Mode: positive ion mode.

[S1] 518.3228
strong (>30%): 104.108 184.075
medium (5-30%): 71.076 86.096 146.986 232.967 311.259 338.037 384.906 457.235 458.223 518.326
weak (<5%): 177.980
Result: Likely formula C26H48NO7P ([M+H]+, ion C26H49NO7P+). Class: Glycerophospholipids. Confidence 0.86. It comes off at 6.0 min.
Peak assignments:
- 518.326 C26H49NO7P+ precursor
- 311.259 C19H35O3+
- 146.986 C4H4O4P+
- 104.108 C5H14NO+

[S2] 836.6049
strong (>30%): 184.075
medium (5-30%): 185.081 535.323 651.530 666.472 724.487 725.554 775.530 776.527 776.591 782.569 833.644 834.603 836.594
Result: Tentatively the lipid PC 36:1;O3 (C44H86NO11P, [M+H]+). This scan alone may not settle the call. Confidence 0.51. It comes off at 8.1 min.
Peak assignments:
- 776.591 C42H83NO9P+
- 725.554 C42H78O7P+
- 724.487 C36H71NO11P+
- 666.472 C34H69NO9P+

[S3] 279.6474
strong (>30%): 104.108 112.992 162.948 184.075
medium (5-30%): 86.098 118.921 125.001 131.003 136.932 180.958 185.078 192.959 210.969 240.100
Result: Not annotated. It comes off at 6.3 min.

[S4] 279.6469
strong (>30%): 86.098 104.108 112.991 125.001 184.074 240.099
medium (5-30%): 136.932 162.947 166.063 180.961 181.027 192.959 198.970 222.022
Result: No confident match or formula. It comes off at 6.2 min.

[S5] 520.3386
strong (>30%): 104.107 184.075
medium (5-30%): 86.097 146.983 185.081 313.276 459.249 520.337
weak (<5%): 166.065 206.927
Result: Tentatively the lipid LPC 18:2 (C26H50NO7P, [M+H]+). Confidence 0.54. It comes off at 6.4 min.
Peak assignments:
- 313.276 C19H37O3+
- 166.065 C5H13NO3P+
- 86.097 C5H12N+

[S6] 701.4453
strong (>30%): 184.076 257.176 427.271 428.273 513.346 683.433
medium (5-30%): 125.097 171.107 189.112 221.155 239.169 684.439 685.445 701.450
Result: Candidate ion formulas, none certain: C36H62N4NaO8+ (score 0.14, explains 79%). It comes off at 7.5 min.

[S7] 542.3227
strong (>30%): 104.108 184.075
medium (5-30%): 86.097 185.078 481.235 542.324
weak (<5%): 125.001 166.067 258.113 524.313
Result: Likely the lipid LPC 20:5 (C28H48NO7P, [M+H]+). Confidence 0.82. It comes off at 6.0 min.
Peak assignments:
- 542.324 C28H49NO7P+ precursor
- 125.001 C2H6O4P+
- 104.108 C5H14NO+
- 86.097 C5H12N+

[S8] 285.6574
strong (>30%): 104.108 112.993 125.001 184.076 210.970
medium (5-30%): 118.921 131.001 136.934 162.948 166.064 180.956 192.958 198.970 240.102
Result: No annotation. It comes off at 6.5 min.

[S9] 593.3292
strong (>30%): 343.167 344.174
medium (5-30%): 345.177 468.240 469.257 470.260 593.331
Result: Likely formula C33H44N4O6 ([M+H]+, ion C33H45N4O6+). Confidence 0.71. It comes off at 4.1 min.
Peak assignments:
- 468.240 C27H34NO6+
- 344.174 C14H24N4O6+•
- 343.167 C19H23N2O4+
Chance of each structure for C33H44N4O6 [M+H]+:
- CCC1=C(C)C(Cc2[nH]c(C=C3N=C(CC4NC(=O)C(C)C4CC)C(C)=C3CCC(=O)O)c(CCC(=O)O)c2C)NC1=O (in silico): 19%
- something else: 81%

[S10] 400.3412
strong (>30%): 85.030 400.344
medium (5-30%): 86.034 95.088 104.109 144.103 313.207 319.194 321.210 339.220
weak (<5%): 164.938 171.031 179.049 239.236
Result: Ion formula probably C23H46NO4+. Confidence 0.68. It comes off at 6.9 min.
Peak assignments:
- 400.344 C23H46NO4+ precursor
- 144.103 C7H14NO2+
- 104.109 C5H14NO+
- 85.030 C4H5O2+

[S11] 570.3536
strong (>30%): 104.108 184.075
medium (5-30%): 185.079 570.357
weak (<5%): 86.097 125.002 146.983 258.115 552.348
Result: Likely formula C30H52NO7P ([M+H]+, ion C30H53NO7P+). This scan alone may not settle the call. Confidence 0.91. It comes off at 6.4 min.
Peak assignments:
- 570.357 C30H53NO7P+ precursor
- 552.348 C30H51NO6P+
- 104.108 C5H14NO+
- 86.097 C5H12N+

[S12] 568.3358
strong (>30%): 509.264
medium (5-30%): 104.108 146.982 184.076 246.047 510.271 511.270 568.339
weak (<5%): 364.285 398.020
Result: Ion formula probably C28H52NNaO7P+. It comes off at 6.5 min.

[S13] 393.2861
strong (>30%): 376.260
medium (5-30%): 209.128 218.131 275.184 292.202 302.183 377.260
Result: Tentatively CC(C)(C)C(=O)Nc1cc(NC(=O)C(C)(C)C)cc(NC(=O)C(C)(C)C)c1 (C21H33N3O3, [M+NH4]+). Confidence 0.67. It comes off at 5.6 min.
Peak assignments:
- 377.260 C20H33N4O3+
- 376.260 C21H34N3O3+
- 218.131 C12H16N3O+
Chance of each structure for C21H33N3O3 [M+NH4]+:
- CC(C)(C)C(=O)Nc1cc(NC(=O)C(C)(C)C)cc(NC(=O)C(C)(C)C)c1: 67%
- N-[3,5-bis(2-methylbutanoylamino)phenyl]-2-methylbutanamide, CCC(C)C(=O)Nc1cc(NC(=O)C(C)CC)cc(NC(=O)C(C)CC)c1: 5%
- something else: 28%

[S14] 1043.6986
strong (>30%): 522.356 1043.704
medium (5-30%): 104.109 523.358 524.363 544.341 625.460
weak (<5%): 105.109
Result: Ion formula C52H105N2O14P2+; adduct and structure open. Much of the strong signal is not assigned to this ion. It comes off at 6.6 min.

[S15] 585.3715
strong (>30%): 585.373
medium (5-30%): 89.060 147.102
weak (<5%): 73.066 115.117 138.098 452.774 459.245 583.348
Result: Small ions: 89.060 C4H9O2+, 73.066 C4H9O+. Often a marker: 89.060 (polyethylene glycol unit); isomers are possible. It comes off at 6.6 min.

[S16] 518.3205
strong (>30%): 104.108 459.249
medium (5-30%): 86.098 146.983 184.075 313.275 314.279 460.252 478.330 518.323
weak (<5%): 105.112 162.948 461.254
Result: Ion formula C24H50NNaO7P+; adduct and structure open. Class: Glycerophospholipids. Confidence 1.00. It comes off at 6.5 min.
Peak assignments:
- 518.323 C24H50NNaO7P+ precursor
- 313.275 C19H37O3+
- 146.983 C2H5NaO4P+
- 104.108 C5H14NO+
- 86.098 C5H12N+

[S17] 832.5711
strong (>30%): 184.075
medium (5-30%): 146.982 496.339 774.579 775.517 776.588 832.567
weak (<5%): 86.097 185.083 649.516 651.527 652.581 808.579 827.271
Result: Likely formula C44H82NO11P ([M+H]+, ion C44H83NO11P+). Confidence 0.73. It comes off at 8.2 min.
Peak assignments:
- 776.588 C42H83NO9P+
- 775.517 C41H76O11P+
Chance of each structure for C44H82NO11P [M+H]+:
- p-isopgf2-pc, CCCCCCCCCCCCCCCC(=O)OCC(COP(=O)([O-])OCC[N+](C)(C)C)OC(=O)CCCC=CCC1C(O)CC(O)C1C=CC(O)CCCCC: 29%
- CCCCCCCCCCCCCCCCOCC(COP(=O)([O-])OCC[N+](C)(C)C)OC(=O)CCCC=CCC1C2CC(OO2)C1C=CC(CCCCC)OO: 4%
- CCC=CCC(O)C=CC1OC(O)CC(O)C1CC=CCCCC(=O)OC(COCCCCCCCCCCCCCCCC)COP(=O)([O-])OCC[N+](C)(C)C: 4%
- something else: 63%

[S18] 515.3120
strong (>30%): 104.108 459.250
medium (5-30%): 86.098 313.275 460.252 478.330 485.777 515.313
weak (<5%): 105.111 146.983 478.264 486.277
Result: Small ions: 104.108 C5H14NO+, 86.098 C5H12N+. Often a marker: 104.108 (choline); isomers are possible. It comes off at 6.5 min.

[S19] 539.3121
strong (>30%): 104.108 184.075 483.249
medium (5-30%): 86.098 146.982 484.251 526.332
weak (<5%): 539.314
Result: Small ions: 104.108 C5H14NO+, 86.098 C5H12N+. Often a marker: 104.108 (choline); isomers are possible. It comes off at 6.3 min.

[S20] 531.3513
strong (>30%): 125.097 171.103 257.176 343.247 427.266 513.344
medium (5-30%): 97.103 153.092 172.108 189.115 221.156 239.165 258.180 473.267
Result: Ion formula probably C28H51O9+. Confidence 0.56. It comes off at 6.7 min.
Peak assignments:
- 513.344 C28H49O8+
- 257.176 C14H25O4+
- 239.165 C14H23O3+
- 221.156 C14H21O2+
- 189.115 C9H17O4+
- 171.103 C9H15O3+
- 153.092 C9H13O2+
- 125.097 C8H13O+
- 97.103 C7H13+
Chance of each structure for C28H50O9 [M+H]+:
- CC(C)(CO)COC(=O)CCCCCCCC(=O)OCC(C)(C)COC(=O)CCCCCCCC(=O)O (in silico): 10%
- something else: 90%

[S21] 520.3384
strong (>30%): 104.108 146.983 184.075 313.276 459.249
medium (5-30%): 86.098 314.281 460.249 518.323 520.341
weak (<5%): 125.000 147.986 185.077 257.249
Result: Ion formula C26H51NO7P+; adduct and structure open. Class: Glycerophospholipids. Confidence 1.00. It comes off at 6.3 min.
Peak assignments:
- 520.341 C26H51NO7P+ precursor
- 313.276 C19H37O3+
- 257.249 C16H33O2+
- 125.000 C2H6O4P+
- 104.108 C5H14NO+

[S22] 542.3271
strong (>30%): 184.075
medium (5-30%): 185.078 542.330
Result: Likely the lipid LPC 20:5 (C28H48NO7P, [M+H]+). Confidence 0.79. It comes off at 5.9 min.

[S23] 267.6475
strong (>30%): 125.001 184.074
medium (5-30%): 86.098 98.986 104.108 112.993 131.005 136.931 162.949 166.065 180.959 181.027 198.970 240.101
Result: Not annotated. It comes off at 6.3 min.

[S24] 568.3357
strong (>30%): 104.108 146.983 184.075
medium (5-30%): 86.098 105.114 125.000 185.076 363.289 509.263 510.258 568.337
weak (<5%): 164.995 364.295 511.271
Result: Ion formula probably C28H52NNaO7P+. This scan alone may not settle the call. Confidence 0.75. It comes off at 6.4 min.
Peak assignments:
- 568.337 C28H52NNaO7P+ precursor
- 363.289 C21H40NaO3+
- 146.983 C2H5NaO4P+
- 104.108 C5H14NO+
- 86.098 C5H12N+

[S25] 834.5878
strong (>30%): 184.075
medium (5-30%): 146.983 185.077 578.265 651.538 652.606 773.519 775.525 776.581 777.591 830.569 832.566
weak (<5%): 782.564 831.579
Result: Ion formula probably C48H83NO8P+. The selected precursor is its M+2 isotope peak. Confidence 0.51. It comes off at 8.0 min.

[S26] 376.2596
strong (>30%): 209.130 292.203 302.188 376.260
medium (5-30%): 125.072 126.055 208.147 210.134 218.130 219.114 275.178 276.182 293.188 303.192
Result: [M+H]+ of C21H33N3O3, probably CC(C)(C)C(=O)Nc1cc(NC(=O)C(C)(C)C)cc(NC(=O)C(C)(C)C)c1. Confidence 0.70. It comes off at 5.6 min.
Peak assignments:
- 376.260 C21H34N3O3+ precursor
- 302.188 C17H24N3O2+
- 293.188 C16H25N2O3+
- 292.203 C16H26N3O2+
- 275.178 C16H23N2O2+
- 219.114 C12H15N2O2+
- 218.130 C12H16N3O+
- 209.130 C11H17N2O2+
- 208.147 C11H18N3O+
- 126.055 C6H8NO2+
- 125.072 C6H9N2O+
Chance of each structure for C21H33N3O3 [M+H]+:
- CC(C)(C)C(=O)Nc1cc(NC(=O)C(C)(C)C)cc(NC(=O)C(C)(C)C)c1: 70%
- something else: 30%

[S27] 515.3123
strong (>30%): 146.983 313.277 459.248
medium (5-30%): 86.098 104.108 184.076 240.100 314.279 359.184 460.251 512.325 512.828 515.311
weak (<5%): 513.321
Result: Small ions: 104.108 C5H14NO+, 86.098 C5H12N+. It comes off at 6.4 min.

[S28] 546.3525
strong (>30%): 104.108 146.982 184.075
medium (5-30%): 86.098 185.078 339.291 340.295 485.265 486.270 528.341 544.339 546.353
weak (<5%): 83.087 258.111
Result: Tentatively the lipid LPC 20:3 (C28H52NO7P, [M+H]+). Confidence 0.70. It comes off at 6.6 min.
Peak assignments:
- 339.291 C21H39O3+
- 258.111 C8H21NO6P+
- 104.108 C5H14NO+

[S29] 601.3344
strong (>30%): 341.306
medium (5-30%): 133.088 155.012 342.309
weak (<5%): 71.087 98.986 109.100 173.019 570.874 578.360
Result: Likely the lipid LPI 18:0 (C27H53O12P, [M+H]+). Confidence 0.76. It comes off at 6.9 min.
Peak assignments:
- 341.306 C21H41O3+
- 155.012 C3H8O5P+

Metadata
Species: Homo sapiens
Instrument: maXis
Clinical group: inflammatory bowel disease
Material: blood serum
Title: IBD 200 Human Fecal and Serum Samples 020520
